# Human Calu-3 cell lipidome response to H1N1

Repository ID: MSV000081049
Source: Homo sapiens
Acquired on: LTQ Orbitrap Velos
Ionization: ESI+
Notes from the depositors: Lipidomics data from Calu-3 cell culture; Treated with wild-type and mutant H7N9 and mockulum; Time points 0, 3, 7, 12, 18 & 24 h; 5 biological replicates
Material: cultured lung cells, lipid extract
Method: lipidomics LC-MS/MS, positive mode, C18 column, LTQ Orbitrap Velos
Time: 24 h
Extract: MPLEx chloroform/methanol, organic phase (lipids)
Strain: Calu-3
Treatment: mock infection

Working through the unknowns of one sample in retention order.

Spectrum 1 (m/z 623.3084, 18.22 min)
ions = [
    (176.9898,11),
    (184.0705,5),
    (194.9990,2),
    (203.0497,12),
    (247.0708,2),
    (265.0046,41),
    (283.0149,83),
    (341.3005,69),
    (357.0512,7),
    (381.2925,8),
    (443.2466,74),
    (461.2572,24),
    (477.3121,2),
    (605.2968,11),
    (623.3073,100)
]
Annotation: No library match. No formula scored well. Neutral losses: H2O to 605.2968, C6H10O5 to 461.2572, C6H12O6 to 443.2466.

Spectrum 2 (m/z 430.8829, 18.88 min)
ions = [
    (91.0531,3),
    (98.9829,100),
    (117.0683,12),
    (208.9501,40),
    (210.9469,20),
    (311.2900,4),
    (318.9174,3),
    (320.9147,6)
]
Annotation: Likely inorganic or metal-containing ion. Estimated probability 0.80.

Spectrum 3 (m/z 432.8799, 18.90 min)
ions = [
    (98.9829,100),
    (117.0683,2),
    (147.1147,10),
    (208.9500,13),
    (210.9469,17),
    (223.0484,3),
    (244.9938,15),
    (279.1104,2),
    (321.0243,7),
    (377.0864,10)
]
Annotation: Likely inorganic or metal-containing ion. Estimated probability 0.80.

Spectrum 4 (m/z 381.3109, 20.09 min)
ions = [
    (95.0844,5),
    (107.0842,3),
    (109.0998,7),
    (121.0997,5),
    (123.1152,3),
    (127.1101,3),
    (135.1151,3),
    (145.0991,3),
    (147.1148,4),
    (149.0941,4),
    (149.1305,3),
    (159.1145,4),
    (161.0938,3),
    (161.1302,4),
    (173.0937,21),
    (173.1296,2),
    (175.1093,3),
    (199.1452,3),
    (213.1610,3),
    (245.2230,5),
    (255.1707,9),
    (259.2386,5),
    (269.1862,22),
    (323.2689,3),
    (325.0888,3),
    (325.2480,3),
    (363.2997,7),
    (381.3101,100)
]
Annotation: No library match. No formula scored well. Neutral losses: H2O to 363.2997, C4H8 to 325.2480.

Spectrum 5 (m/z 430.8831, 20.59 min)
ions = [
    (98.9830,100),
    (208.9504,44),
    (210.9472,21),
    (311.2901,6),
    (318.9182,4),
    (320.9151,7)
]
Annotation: Likely inorganic or metal-containing ion. Estimated probability 0.80.

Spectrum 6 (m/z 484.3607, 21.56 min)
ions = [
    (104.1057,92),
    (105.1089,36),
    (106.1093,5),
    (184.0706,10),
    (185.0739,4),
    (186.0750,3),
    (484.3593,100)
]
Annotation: Ion formula probably C24H53NO6P+. What was isolated is the M+2 isotope of that ion.

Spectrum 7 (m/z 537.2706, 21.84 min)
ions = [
    (167.1129,6,"C4H15N4O3+"),
    (184.0511,3),
    (191.1017,2),
    (193.0512,23),
    (207.1283,2),
    (217.1518,4),
    (219.1079,2),
    (223.0494,4,"C13H7N2O2+"),
    (281.2163,4),
    (295.1286,41,"C14H19N2O5+"),
    (297.2224,15,"C21H29O+"),
    (309.0964,6,"C16H13N4O3+"),
    (311.1239,3),
    (313.1146,15,"C12H17N4O6+"),
    (321.1524,14),
    (365.2481,3),
    (397.4492,2),
    (399.1850,100,"C26H25NO3+•"),
    (415.2479,3),
    (417.3091,15),
    (504.0502,8),
    (519.3510,18),
    (520.1223,22)
]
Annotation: Ion formula probably C29H37N4O6+. Estimated probability 0.58.
Structure candidates for C29H36N4O6 [M+H]+, most likely first: 24% COc1ccc(C(=O)Nc2ccc3c(c2)OCC(C)N(Cc2cocn2)CC(C)C(OC)CN(C)C3=O)cc1; 76% other

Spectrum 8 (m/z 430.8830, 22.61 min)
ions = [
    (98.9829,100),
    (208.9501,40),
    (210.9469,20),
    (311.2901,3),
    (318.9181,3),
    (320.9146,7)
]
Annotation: Likely inorganic or metal-containing ion. Estimated probability 0.80.

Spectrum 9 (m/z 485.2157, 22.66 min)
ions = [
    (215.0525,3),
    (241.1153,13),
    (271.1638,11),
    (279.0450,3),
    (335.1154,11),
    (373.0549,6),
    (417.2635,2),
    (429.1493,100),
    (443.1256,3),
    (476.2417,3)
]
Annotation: Ion formula probably C25H34NaO8+. A better scan would help confirm this.

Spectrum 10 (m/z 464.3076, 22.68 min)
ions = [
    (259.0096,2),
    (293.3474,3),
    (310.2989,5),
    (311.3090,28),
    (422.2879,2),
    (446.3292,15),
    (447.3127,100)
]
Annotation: Ion formula probably C20H42N5O7+. Much of the strong signal is not assigned to this ion.

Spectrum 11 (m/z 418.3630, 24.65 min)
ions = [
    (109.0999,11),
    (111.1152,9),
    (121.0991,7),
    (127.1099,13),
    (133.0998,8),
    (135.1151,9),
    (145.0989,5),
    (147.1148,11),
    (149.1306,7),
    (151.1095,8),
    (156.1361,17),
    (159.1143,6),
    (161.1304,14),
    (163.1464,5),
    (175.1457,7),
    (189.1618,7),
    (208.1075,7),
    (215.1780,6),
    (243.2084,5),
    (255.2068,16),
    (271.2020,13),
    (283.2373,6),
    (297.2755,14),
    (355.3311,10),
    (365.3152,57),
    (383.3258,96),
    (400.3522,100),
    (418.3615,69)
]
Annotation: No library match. Candidate ion formulas, none certain: C22H48N3O4+ (score 0.38, explains 45%). Neutral losses: H2O to 400.3522, H2O + NH3 to 383.3258.

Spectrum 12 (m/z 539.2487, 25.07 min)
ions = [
    (107.0479,40),
    (117.0685,4),
    (121.0634,3),
    (131.0476,4),
    (131.0839,13),
    (133.0632,5,"C7H10NaO+"),
    (144.0551,2),
    (145.0629,4),
    (147.0787,3),
    (159.0784,100),
    (175.0131,24),
    (184.0709,6),
    (231.0750,13),
    (253.1191,2)
]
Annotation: Likely Siponimod, CCc1cc(C(C)=NOCc2ccc(C3CCCCC3)c(C(F)(F)F)c2)ccc1CN1CC(C(=O)O)C1 (C29H35F3N2O3, [M+Na]+). A better scan would help confirm this. Estimated probability 0.87.
Structure candidates for C29H35F3N2O3 [M+Na]+, most likely first: 87% Siponimod, CCc1cc(C(C)=NOCc2ccc(C3CCCCC3)c(C(F)(F)F)c2)ccc1CN1CC(C(=O)O)C1; 13% other

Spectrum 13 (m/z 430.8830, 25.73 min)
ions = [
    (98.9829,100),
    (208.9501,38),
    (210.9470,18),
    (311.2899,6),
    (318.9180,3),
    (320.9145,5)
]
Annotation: Likely inorganic or metal-containing ion. Estimated probability 0.80.

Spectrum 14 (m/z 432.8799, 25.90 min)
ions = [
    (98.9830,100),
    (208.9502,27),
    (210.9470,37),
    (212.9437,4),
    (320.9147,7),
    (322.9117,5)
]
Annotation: Likely inorganic or metal-containing ion. Estimated probability 0.80.

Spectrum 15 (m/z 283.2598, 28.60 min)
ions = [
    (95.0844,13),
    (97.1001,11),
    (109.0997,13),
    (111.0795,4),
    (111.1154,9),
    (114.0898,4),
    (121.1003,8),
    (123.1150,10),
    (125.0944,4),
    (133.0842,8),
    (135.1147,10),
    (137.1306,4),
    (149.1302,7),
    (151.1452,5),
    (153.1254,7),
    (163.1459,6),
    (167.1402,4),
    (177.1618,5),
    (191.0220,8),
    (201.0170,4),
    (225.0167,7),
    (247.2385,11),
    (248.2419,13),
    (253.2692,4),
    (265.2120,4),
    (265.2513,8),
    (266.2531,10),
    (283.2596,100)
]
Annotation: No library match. No formula scored well. Neutral losses: 2 H2O to 247.2385.

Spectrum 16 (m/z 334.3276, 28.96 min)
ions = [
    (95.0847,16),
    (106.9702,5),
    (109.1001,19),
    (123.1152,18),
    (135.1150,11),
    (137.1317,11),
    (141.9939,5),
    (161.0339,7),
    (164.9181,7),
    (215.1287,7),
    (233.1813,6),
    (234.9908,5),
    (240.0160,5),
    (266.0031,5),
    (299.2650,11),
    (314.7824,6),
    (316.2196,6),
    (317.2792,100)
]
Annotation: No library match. No formula scored well. Low-mass fragments fit 95.0847 C7H11+.

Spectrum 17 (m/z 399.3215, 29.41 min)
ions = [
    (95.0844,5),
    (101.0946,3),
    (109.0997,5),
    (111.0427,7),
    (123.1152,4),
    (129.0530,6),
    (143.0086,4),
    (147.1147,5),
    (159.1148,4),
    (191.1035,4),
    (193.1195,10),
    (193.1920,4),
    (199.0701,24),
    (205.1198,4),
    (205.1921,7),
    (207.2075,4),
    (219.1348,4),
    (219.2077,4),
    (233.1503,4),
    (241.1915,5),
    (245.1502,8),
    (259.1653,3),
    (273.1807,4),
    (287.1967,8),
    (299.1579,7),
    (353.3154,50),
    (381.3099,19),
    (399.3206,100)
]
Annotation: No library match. No formula scored well. Neutral losses: H2O to 381.3099, CH2O2 to 353.3154.

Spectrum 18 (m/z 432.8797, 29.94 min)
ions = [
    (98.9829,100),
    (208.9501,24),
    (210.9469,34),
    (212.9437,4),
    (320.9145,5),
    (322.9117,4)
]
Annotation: Likely inorganic or metal-containing ion. Estimated probability 0.80.

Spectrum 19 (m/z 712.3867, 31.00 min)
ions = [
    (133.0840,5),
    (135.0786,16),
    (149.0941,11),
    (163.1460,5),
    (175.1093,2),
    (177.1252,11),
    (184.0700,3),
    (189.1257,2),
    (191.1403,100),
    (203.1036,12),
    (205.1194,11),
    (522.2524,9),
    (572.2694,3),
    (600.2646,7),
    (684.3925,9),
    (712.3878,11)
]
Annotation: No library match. Candidate ion formulas, none certain: C34H59NNaO13+ (score 0.10, explains 86%).
